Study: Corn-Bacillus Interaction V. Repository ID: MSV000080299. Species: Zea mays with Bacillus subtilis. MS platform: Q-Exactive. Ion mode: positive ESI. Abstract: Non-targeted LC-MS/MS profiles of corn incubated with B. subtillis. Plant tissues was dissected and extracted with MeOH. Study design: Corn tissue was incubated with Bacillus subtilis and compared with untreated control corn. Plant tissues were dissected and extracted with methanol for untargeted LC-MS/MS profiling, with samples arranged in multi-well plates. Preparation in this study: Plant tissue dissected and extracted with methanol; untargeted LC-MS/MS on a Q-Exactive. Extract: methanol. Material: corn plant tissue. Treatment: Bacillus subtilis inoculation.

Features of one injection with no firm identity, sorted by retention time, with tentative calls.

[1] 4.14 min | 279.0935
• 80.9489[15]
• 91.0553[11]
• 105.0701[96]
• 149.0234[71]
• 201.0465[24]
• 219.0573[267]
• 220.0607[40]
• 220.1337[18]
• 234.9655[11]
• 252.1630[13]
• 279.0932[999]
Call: Ion formula probably C18H16OP+.

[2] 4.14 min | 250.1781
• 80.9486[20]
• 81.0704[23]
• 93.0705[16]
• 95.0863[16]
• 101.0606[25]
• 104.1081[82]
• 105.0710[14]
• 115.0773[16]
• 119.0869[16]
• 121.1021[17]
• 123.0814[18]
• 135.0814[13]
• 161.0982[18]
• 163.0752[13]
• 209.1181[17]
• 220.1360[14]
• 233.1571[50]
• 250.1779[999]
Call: [M+Na]+ of C13H25NO2; a weak lead is 13-aminotridec-8-enoic acid, NCCCCC=CCCCCCCC(=O)O or something close to it. Likely class: Fatty Acyls. Another ion of the same compound would help confirm this. Estimated probability 0.62.
Assigned peaks: 250.1779 precursor | 135.0814 C9H11O+ loss of C4H14NNaO | 123.0814 C8H11O+ loss of C5H14NNaO | 104.1081 C5H14NO+ loss of C8H11NaO | 101.0606 C5H9O2+ loss of C8H16NNa | 95.0863 C7H11+ loss of C6H14NNaO2 | 93.0705 C7H9+ loss of C6H16NNaO2 | 81.0704 C6H9+ loss of C7H16NNaO2

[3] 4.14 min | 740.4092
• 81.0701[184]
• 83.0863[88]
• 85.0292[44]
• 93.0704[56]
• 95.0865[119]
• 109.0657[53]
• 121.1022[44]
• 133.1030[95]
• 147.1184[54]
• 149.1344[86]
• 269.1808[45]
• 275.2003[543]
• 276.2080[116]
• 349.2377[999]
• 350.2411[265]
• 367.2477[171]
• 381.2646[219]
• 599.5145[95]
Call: Ion C34H62NO16+, likely [M+NH4]+ of C34H58O16; structure open. Estimated probability 0.75.
Assigned peaks: 381.2646 C22H37O5+ | 367.2477 C21H35O5+ | 349.2377 C21H33O4+ | 276.2080 C18H28O2+• | 275.2003 C18H27O2+ | 109.0657 C7H9O+ | 95.0865 C7H11+ | 93.0704 C7H9+ | 85.0292 C4H5O2+ | 83.0863 C6H11+ | 81.0701 C6H9+

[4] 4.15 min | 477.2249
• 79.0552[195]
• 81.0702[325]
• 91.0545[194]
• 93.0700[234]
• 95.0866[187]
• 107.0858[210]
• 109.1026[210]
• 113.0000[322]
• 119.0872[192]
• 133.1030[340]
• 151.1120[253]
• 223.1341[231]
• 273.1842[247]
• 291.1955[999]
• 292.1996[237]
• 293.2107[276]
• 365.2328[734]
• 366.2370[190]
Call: Ion formula probably C24H33N2O8+. This spectrum alone may not be enough to confirm it. Estimated probability 0.70.
Assigned peaks: 365.2328 C21H33O5+ loss of C3N2O3 | 293.2107 C18H29O3+ loss of C6H4N2O5 | 291.1955 C18H27O3+ loss of C6H6N2O5 | 273.1842 C18H25O2+ | 223.1341 C13H19O3+ | 151.1120 C10H15O+ | 107.0858 C8H11+ | 95.0866 C7H11+ | 93.0700 C7H9+ | 91.0545 C7H7+ | 81.0702 C6H9+ | 79.0552 C6H7+

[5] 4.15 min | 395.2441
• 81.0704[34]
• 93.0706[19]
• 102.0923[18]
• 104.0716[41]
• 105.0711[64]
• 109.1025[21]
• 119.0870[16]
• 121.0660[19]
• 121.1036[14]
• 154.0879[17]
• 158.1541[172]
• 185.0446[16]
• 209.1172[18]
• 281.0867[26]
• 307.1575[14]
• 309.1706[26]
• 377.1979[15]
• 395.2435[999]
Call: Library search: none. No formula scored well. Fragments with one fitting formula: 104.0716 C4H10NO2+, 102.0923 C5H12NO+, 93.0706 C7H9+, 81.0704 C6H9+.

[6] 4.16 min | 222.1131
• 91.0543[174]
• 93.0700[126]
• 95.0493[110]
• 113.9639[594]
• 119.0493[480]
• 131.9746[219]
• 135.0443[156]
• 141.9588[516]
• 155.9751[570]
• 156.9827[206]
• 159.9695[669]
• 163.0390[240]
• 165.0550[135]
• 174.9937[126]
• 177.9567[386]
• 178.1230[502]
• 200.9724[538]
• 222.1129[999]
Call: Ion formula probably C12H16NO3+. This scan alone may not settle the call. Much of the strong signal is not assigned to this ion.

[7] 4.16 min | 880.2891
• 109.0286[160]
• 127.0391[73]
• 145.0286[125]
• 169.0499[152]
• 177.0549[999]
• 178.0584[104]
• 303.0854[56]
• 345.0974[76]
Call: [M+NH4]+ of C40H46O21; a weak lead is COc1cc(C=CC(=O)OCC2OC(COC(C)=O)(OC3OC(COC(C)=O)C(O)C(OC(C)=O)C3OC(C)=O)C(OC(=O)C=Cc3ccc(O)c(OC)c3)C2O)ccc1O or something close to it. Likely class: Carboxylic acids and derivatives. Estimated probability 0.53.
Chance of each structure for C40H46O21 [M+NH4]+: COc1cc(C=CC(=O)OCC2OC(COC(C)=O)(OC3OC(COC(C)=O)C(OC(C)=O)C(O)C3OC(C)=O)C(OC(=O)C=Cc3ccc(O)c(OC)c3)C2O)ccc1O: 0.30 | COc1cc(C=CC(=O)OCC2OC(COC(C)=O)(OC3OC(COC(C)=O)C(O)C(OC(C)=O)C3OC(C)=O)C(OC(=O)C=Cc3ccc(O)c(OC)c3)C2O)ccc1O: 0.19 | COc1cc(C=CC(=O)OCC2OC(COC(C)=O)(OC3OC(COC(C)=O)C(OC(C)=O)C(OC(C)=O)C3O)C(OC(=O)C=Cc3ccc(O)c(OC)c3)C2O)ccc1O: 0.09 | other: 0.42
Assigned peaks: 345.0974 C18H17O7+ | 303.0854 C16H15O6+ | 177.0549 C10H9O3+ | 169.0499 C8H9O4+ | 145.0286 C9H5O2+ | 127.0391 C6H7O3+ | 109.0286 C6H5O2+

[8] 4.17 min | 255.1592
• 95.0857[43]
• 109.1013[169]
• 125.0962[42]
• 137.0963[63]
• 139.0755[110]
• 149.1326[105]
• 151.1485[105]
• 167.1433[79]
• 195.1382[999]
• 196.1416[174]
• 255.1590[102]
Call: Ion C14H23O4+, likely [M+H]+ of C14H22O4; structure open. Estimated probability 0.90.
Assigned peaks: 255.1590 precursor | 195.1382 C12H19O2+ loss of C2H4O2 | 167.1433 C11H19O+ loss of C3H4O3 | 151.1485 C11H19+ loss of C3H4O4 | 149.1326 C11H17+ loss of C3H6O4 | 139.0755 C8H11O2+ loss of C6H12O2 | 137.0963 C9H13O+ loss of C5H10O3 | 125.0962 C8H13O+ loss of C6H10O3 | 109.1013 C8H13+ loss of C6H10O4 | 95.0857 C7H11+ loss of C7H12O4

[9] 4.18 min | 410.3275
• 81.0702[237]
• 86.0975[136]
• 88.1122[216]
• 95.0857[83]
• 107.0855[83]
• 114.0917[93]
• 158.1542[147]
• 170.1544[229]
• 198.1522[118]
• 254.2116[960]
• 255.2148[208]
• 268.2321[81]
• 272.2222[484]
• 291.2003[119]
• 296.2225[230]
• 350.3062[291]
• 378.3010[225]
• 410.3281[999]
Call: Ion formula probably C24H44NO4+. This scan alone may not settle the call. Estimated probability 0.61.
Assigned peaks: 410.3281 precursor | 378.3010 C23H40NO3+ loss of CH4O | 350.3062 C22H40NO2+ loss of C2H4O2 | 296.2225 C17H30NO3+ loss of C7H14O | 272.2222 C15H30NO3+ loss of C9H14O | 254.2116 C15H28NO2+ loss of C9H16O2 | 170.1544 C10H20NO+ | 158.1542 C9H20NO+ | 114.0917 C6H12NO+ | 107.0855 C8H11+ | 95.0857 C7H11+ | 88.1122 C5H14N+ | 86.0975 C5H12N+ | 81.0702 C6H9+

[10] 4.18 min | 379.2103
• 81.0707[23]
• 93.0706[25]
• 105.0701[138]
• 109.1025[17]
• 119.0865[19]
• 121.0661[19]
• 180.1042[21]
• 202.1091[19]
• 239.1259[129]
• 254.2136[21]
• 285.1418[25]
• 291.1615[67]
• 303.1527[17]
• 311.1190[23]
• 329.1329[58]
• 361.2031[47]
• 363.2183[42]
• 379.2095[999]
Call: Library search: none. No formula scored well. Fragments with one fitting formula: 119.0865 C9H11+, 105.0701 C8H9+, 93.0706 C7H9+, 81.0707 C6H9+.

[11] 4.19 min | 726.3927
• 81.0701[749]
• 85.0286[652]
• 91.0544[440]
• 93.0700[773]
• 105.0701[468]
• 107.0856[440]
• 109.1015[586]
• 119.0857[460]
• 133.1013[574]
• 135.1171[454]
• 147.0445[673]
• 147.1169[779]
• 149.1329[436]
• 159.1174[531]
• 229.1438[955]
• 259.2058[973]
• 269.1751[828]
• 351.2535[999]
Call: Ion formula probably C33H60NO16+. Estimated probability 0.59.
Assigned peaks: 351.2535 C21H35O4+ | 269.1751 C15H25O4+ | 259.2058 C18H27O+ | 229.1438 C12H21O4+ | 159.1174 C12H15+ | 149.1329 C11H17+ | 147.1169 C11H15+ | 147.0445 C9H7O2+ | 135.1171 C10H15+ | 133.1013 C10H13+ | 119.0857 C9H11+ | 109.1015 C8H13+ | 107.0856 C8H11+ | 105.0701 C8H9+ | 93.0700 C7H9+ | 91.0544 C7H7+ | 85.0286 C4H5O2+ | 81.0701 C6H9+

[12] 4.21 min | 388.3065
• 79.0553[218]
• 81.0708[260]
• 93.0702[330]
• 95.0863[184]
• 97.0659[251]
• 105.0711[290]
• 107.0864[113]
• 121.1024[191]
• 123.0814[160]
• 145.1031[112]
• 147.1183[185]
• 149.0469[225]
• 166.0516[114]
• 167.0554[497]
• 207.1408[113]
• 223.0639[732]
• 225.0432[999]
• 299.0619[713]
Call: Ion formula probably C21H42NO5+. This scan alone may not settle the call. Much of the strong signal is not assigned to this ion.

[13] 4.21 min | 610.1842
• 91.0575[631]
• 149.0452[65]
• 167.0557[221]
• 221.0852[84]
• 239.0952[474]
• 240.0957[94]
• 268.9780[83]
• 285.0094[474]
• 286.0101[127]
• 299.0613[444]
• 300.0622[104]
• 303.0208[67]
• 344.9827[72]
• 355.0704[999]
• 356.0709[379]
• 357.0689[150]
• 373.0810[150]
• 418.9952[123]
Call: Likely siloxane background ion. Estimated probability 0.95.

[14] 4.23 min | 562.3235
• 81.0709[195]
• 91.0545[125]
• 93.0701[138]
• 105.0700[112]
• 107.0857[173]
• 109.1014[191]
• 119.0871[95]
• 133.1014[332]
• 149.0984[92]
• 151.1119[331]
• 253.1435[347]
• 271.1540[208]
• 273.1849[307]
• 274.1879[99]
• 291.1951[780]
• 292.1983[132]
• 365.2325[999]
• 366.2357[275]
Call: Ion formula probably C27H48NO11+. Estimated probability 0.77.
Assigned peaks: 365.2325 C21H33O5+ loss of C6H15NO6 | 291.1951 C18H27O3+ | 273.1849 C18H25O2+ | 271.1540 C14H23O5+ | 253.1435 C14H21O4+ | 151.1119 C10H15O+ | 133.1014 C10H13+ | 109.1014 C8H13+ | 107.0857 C8H11+ | 105.0700 C8H9+ | 93.0701 C7H9+ | 91.0545 C7H7+ | 81.0709 C6H9+

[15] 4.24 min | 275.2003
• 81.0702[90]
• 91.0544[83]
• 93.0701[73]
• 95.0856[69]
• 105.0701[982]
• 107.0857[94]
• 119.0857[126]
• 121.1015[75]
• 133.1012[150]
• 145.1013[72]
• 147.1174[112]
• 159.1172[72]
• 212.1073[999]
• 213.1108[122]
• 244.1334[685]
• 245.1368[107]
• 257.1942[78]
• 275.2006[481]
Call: Composition C18H27O2+; not identified further.

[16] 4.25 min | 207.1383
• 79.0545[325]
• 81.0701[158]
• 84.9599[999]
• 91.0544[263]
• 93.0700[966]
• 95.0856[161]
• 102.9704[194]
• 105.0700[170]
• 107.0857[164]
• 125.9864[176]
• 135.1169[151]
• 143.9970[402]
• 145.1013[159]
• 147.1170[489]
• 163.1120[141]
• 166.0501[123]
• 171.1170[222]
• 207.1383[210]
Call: Composition C13H19O2+; not identified further. Estimated probability 0.99.
Assigned peaks: 207.1383 precursor | 171.1170 C13H15+ loss of 2 H2O | 163.1120 C11H15O+ loss of C2H4O | 147.1170 C11H15+ loss of C2H4O2 | 145.1013 C11H13+ loss of C2H6O2 | 135.1169 C10H15+ loss of C3H4O2 | 107.0857 C8H11+ loss of C5H8O2 | 105.0700 C8H9+ loss of C5H10O2 | 95.0856 C7H11+ loss of C6H8O2 | 93.0700 C7H9+ loss of C6H10O2 | 91.0544 C7H7+ loss of C6H12O2 | 81.0701 C6H9+ loss of C7H10O2 | 79.0545 C6H7+ loss of C7H12O2

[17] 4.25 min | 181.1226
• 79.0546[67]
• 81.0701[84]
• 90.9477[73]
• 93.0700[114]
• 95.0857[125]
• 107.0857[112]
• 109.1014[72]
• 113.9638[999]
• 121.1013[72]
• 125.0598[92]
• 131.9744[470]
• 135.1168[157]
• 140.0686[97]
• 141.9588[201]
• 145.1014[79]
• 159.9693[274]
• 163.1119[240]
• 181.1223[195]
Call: Ion C11H17O2+, likely [M+H]+ of C11H16O2; structure open. Much of the strong signal is not assigned to this ion.

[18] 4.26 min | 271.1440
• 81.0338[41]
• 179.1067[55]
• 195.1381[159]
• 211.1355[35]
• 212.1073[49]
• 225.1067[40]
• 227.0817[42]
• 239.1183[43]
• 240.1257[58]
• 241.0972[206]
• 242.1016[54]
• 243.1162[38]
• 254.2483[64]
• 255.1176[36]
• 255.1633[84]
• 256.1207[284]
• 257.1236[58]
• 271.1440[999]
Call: Ion formula probably C16H19N2O2+. This spectrum alone may not be enough to confirm it. Estimated probability 0.56.
Assigned peaks: 271.1440 precursor | 256.1207 C15H16N2O2+• | 241.0972 C14H13N2O2+ loss of C2H6 | 240.1257 C15H16N2O+• | 239.1183 C15H15N2O+ loss of CH4O | 227.0817 C13H11N2O2+ loss of C3H8 | 212.1073 C14H14NO+ loss of C2H5NO | 211.1355 C15H17N+• | 179.1067 C11H15O2+ loss of C5H4N2 | 81.0338 C5H5O+ loss of C11H14N2O

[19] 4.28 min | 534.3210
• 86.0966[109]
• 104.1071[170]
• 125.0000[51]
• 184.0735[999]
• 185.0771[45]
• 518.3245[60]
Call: Probably PC 18:2, C26H48NO8P, as [M+H]+. Estimated probability 0.86.
Assigned peaks: 184.0735 C5H15NO4P+ | 125.0000 C2H6O4P+ | 104.1071 C5H14NO+ | 86.0966 C5H12N+

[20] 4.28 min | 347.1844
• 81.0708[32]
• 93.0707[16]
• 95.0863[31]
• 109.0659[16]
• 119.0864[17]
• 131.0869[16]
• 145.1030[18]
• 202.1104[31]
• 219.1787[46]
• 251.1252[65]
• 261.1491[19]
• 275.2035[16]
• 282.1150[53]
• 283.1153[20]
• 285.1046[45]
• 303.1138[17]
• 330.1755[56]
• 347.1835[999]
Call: Ion formula probably C18H28NaO5+. Another ion of the same compound would help confirm this.

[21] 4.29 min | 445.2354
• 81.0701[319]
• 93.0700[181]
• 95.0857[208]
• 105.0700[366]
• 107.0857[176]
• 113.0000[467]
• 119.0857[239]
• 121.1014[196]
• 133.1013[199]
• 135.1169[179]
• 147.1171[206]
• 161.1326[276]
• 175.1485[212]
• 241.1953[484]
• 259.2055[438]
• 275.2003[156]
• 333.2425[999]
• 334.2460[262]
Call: Ion C22H38O7P+, likely [M+H]+ of C22H37O7P; structure open. Estimated probability 0.85.
Chance of each structure for C22H37O7P [M+H]+: CCC=CCC=CCC=CCC=CCCCCC(=O)OCC(O)COP(=O)(O)OC (in silico): 0.08 | CCC=CCC=CCC=CCC=CCCCCC(=O)OC(CO)COP(=O)(O)OC (in silico): 0.03 | other: 0.89
Assigned peaks: 333.2425 C21H33O3+ loss of CH5O4P | 275.2003 C18H27O2+ loss of C4H11O5P | 259.2055 C18H27O+ loss of C4H11O6P | 241.1953 C18H25+ | 175.1485 C13H19+ | 161.1326 C12H17+ | 147.1171 C11H15+ | 135.1169 C10H15+ | 133.1013 C10H13+ | 119.0857 C9H11+ | 113.0000 CH6O4P+ | 107.0857 C8H11+ | 105.0700 C8H9+ | 95.0857 C7H11+ | 93.0700 C7H9+ | 81.0701 C6H9+

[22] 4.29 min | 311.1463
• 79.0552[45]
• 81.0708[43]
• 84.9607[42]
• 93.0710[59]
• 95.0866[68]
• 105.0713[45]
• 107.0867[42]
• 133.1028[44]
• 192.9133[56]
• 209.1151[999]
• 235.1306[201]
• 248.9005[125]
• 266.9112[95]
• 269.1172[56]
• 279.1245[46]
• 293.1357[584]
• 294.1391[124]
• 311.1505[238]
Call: Ion C14H24NaO6+, likely [M+Na]+ of C14H24O6; structure open. Estimated probability 0.79.
Assigned peaks: 311.1505 precursor | 293.1357 C14H22NaO5+ loss of H2O | 235.1306 C12H20NaO3+ loss of C2H4O3 | 209.1151 C10H18NaO3+ loss of C4H6O3 | 95.0866 C7H11+ | 93.0710 C7H9+ | 81.0708 C6H9+ | 79.0552 C6H7+

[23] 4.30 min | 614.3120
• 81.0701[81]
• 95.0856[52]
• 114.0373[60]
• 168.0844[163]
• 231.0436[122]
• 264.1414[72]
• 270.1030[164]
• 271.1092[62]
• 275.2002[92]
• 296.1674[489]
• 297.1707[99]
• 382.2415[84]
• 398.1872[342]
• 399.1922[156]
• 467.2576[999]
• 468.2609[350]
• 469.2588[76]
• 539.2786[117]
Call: Ion C29H48N3O9S+, likely [M+H]+ of C29H47N3O9S; structure open. Likely class: Carboxylic acids and derivatives. Another ion of the same compound would help confirm this. Estimated probability 0.81.
Assigned peaks: 539.2786 C27H43N2O7S+ loss of C2H5NO2 | 467.2576 C24H39N2O5S+ loss of C5H9NO4 | 398.1872 C19H30N2O5S+• | 382.2415 C21H36NO3S+ | 296.1674 C16H26NO2S+ | 275.2002 C18H27O2+ | 270.1030 C18H12N3+ | 264.1414 C15H22NOS+ | 168.0844 C9H14NS+ | 114.0373 C5H8NS+ | 95.0856 C7H11+ | 81.0701 C6H9+

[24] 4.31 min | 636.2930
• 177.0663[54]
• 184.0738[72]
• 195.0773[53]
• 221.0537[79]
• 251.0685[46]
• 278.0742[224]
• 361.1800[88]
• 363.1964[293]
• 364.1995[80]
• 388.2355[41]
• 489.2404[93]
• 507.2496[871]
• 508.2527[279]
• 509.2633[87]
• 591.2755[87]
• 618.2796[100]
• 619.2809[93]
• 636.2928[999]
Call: Ion C29H47N3NaO9S+, likely [M+Na]+ of C29H47N3O9S; structure open. Likely class: Carboxylic acids and derivatives. Estimated probability 0.86.
Assigned peaks: 636.2928 precursor | 618.2796 C29H45N3NaO8S+ loss of H2O | 507.2496 C24H40N2NaO6S+ loss of C5H7NO3 | 221.0537 C8H10N2NaO4+ | 184.0738 C10H11NNaO+ | 177.0663 C9H9N2O2+

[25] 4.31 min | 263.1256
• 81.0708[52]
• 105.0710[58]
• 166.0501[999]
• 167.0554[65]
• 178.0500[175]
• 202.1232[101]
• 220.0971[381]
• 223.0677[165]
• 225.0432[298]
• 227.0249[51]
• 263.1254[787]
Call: Composition C13H20NaO4+; not identified further. Another ion of the same compound would help confirm this. Much of the strong signal is not assigned to this ion.
